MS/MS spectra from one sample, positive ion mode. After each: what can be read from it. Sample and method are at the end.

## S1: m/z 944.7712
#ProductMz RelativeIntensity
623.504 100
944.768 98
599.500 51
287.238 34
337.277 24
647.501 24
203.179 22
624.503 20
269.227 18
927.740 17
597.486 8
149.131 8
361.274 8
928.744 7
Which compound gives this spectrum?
Tentative composition C61H102NO6+. Likely class: Glycerolipids. (p = 0.89).
Annotated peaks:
  203.179: C15H23+
  269.227: C20H29+
  287.238: C20H31O+
  337.277: C24H35N+•
  361.274: C23H37O3+
  597.486: C39H65O4+
  599.500: C39H67O4+
  623.504: C41H67O4+
  647.501: C43H67O4+
  927.740: C61H99O6+ (NH3 lost)
  944.768: precursor

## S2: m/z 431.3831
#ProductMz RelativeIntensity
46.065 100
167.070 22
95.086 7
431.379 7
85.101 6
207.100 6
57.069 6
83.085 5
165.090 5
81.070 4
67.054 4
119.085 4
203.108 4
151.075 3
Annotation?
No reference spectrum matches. No confident formula. Fragments with one fitting formula: 167.070 C9H11O3+, 85.101 C6H13+, 46.065 C2H8N+.

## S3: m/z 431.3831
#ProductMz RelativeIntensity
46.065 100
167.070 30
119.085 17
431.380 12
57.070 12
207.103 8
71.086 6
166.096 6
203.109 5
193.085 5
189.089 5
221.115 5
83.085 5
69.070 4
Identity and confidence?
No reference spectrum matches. No confident formula. Fragments with one fitting formula: 167.070 C9H11O3+, 119.085 C9H11+, 71.086 C5H11+, 57.070 C4H9+, 46.065 C2H8N+.

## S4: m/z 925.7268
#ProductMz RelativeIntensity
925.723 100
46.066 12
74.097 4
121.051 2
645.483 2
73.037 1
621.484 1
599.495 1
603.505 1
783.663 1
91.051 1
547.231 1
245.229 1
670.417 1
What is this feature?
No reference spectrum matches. No confident formula. Fragments with one fitting formula: 74.097 C4H12N+, 46.066 C2H8N+.

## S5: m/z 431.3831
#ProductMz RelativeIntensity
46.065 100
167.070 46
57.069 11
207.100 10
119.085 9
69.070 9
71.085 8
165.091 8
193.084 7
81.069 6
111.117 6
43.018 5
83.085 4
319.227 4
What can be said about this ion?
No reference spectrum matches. No confident formula. Fragments with one fitting formula: 165.091 C10H13O2+, 119.085 C9H11+, 81.069 C6H9+, 71.085 C5H11+, 57.069 C4H9+, 46.065 C2H8N+, 43.018 C2H3O+.

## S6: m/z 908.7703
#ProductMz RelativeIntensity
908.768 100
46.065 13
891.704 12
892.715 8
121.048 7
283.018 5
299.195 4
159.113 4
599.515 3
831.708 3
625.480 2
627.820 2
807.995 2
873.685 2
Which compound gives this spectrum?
Tentative composition C58H102NO6+.

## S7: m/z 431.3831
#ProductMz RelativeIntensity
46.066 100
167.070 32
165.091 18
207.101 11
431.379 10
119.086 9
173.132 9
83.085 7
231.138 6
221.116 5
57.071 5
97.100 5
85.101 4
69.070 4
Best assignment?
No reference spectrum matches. No confident formula. Fragments with one fitting formula: 165.091 C10H13O2+, 119.086 C9H11+, 83.085 C6H11+, 46.066 C2H8N+.

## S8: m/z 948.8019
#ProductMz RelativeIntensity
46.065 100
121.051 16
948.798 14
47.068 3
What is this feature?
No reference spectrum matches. No confident formula. Fragments with one fitting formula: 121.051 C5H5N4+, 46.065 C2H8N+.

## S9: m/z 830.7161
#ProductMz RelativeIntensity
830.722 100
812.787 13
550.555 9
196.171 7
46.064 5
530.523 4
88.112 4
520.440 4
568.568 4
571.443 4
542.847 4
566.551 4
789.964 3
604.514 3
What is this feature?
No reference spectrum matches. No confident formula. Fragments with one fitting formula: 88.112 C5H14N+, 46.064 C2H8N+.

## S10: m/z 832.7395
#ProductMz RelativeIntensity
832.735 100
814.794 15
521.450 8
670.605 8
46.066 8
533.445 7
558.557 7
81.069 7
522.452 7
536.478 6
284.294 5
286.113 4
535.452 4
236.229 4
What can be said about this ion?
Tentative composition C52H98NO6+.

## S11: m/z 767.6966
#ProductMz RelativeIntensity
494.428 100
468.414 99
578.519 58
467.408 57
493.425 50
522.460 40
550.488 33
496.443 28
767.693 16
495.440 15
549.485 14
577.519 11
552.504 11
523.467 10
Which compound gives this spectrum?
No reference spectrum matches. No confident formula.

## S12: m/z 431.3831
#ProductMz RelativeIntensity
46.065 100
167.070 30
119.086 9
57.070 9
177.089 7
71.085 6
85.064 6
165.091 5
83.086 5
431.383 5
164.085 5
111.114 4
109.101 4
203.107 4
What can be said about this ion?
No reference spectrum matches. No confident formula. Fragments with one fitting formula: 167.070 C9H11O3+, 119.086 C9H11+, 85.064 C5H9O+, 71.085 C5H11+, 57.070 C4H9+, 46.065 C2H8N+.

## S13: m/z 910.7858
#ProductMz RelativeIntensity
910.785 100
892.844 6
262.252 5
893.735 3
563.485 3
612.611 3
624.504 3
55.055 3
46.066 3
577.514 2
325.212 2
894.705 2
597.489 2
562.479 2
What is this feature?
Tentative composition C58H104NO6+.

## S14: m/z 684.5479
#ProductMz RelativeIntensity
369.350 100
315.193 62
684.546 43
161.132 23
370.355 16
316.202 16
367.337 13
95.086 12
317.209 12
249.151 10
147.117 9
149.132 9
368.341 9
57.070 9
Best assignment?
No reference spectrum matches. No confident formula. Fragments with one fitting formula: 161.132 C12H17+, 149.132 C11H17+.

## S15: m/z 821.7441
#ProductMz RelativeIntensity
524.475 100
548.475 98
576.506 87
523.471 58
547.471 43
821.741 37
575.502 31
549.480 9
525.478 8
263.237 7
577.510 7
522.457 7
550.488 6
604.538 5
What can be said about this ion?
Ion formula C51H98NO6+; adduct and structure open. The selected precursor is its M+1 isotope peak.

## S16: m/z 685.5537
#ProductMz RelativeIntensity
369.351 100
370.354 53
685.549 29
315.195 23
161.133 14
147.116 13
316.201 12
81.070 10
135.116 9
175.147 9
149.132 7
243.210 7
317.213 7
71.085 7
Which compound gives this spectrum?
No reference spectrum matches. No confident formula. Fragments with one fitting formula: 149.132 C11H17+, 81.070 C6H9+, 71.085 C5H11+.

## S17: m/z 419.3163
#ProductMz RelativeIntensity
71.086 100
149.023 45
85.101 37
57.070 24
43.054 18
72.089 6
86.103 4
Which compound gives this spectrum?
[M+H]+ of C26H42O4; a weak lead is Diisononyl phthalate, CC(C)CCCCCCOC(=O)c1ccccc1C(=O)OCCCCCCC(C)C or something close to it. Likely class: Benzene and substituted derivatives. (p = 0.68).
Annotated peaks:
  43.054: C3H7+
  57.070: C4H9+
  71.086: C5H11+
  85.101: C6H13+
  149.023: C8H5O3+
Ranked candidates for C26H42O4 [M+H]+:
  Diisononyl phthalate, CC(C)CCCCCCOC(=O)c1ccccc1C(=O)OCCCCCCC(C)C: 68%
  Bis(3,5,5-trimethylhexyl) phthalate, CC(CCOC(=O)c1ccccc1C(=O)OCCC(C)CC(C)(C)C)CC(C)(C)C: 8%
  none of these: 24%

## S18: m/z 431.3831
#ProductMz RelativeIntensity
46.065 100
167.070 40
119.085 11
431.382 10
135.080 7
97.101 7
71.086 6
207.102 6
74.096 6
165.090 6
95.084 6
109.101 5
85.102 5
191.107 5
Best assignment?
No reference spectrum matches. No confident formula. Fragments with one fitting formula: 119.085 C9H11+, 109.101 C8H13+, 97.101 C7H13+, 74.096 C4H12N+, 46.065 C2H8N+.

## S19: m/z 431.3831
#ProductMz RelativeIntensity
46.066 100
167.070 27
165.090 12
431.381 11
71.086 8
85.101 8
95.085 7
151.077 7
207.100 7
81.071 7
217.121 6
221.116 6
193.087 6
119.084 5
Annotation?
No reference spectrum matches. No confident formula. Fragments with one fitting formula: 167.070 C9H11O3+, 95.085 C7H11+, 85.101 C6H13+, 46.066 C2H8N+.

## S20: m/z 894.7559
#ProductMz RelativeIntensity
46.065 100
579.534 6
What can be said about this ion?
Tentative composition C57H100NO6+. (p = 0.71).
Annotated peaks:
  579.534: C37H71O4+

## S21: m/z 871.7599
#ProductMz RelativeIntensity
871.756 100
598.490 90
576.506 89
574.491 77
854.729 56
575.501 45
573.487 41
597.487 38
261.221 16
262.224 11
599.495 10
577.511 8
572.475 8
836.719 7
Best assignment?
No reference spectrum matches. No confident formula. Neutral losses: NH3 to 854.729.

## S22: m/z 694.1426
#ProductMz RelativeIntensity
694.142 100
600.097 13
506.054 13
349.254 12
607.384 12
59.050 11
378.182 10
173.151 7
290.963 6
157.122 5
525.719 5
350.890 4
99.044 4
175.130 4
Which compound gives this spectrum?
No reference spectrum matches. No confident formula. Fragments with one fitting formula: 157.122 C9H17O2+, 99.044 C5H7O2+.

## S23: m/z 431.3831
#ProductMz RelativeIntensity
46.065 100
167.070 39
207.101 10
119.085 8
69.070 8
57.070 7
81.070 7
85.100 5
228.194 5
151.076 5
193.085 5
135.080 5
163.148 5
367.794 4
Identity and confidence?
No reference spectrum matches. No confident formula. Fragments with one fitting formula: 119.085 C9H11+, 81.070 C6H9+, 69.070 C5H9+, 57.070 C4H9+, 46.065 C2H8N+.

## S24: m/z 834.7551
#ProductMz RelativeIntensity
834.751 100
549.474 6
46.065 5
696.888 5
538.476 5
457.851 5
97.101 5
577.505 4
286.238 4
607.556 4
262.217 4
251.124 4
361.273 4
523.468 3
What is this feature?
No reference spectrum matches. No confident formula. Fragments with one fitting formula: 97.101 C7H13+, 46.065 C2H8N+.

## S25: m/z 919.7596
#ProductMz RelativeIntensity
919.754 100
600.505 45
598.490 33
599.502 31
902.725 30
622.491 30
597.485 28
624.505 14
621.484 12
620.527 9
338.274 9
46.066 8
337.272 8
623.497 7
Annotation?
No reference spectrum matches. No confident formula. Fragments with one fitting formula: 46.066 C2H8N+.

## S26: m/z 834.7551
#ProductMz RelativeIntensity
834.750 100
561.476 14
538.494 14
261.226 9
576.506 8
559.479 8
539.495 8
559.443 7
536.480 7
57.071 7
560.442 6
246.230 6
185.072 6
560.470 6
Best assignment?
Tentative composition C52H100NO6+.

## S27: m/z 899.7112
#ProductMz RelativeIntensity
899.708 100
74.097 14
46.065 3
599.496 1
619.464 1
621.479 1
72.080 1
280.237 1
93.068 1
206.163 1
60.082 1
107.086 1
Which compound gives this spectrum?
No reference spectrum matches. No confident formula. Fragments with one fitting formula: 74.097 C4H12N+, 72.080 C4H10N+, 46.065 C2H8N+.

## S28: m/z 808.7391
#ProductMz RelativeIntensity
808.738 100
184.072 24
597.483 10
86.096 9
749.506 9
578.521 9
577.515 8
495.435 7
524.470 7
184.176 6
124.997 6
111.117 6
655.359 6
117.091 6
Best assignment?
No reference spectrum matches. No confident formula. Fragments with one fitting formula: 117.091 C6H13O2+, 111.117 C8H15+, 86.096 C5H12N+.

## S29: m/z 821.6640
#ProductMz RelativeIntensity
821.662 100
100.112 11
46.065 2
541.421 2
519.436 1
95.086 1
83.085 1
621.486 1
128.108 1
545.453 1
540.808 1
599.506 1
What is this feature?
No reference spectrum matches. No confident formula. Fragments with one fitting formula: 100.112 C6H14N+, 95.086 C7H11+, 83.085 C6H11+, 46.065 C2H8N+.

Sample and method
Organism: Homo sapiens
MS platform: 6545 Q-TOF LC/MS
Run details: dose: 25 uL injection
Study: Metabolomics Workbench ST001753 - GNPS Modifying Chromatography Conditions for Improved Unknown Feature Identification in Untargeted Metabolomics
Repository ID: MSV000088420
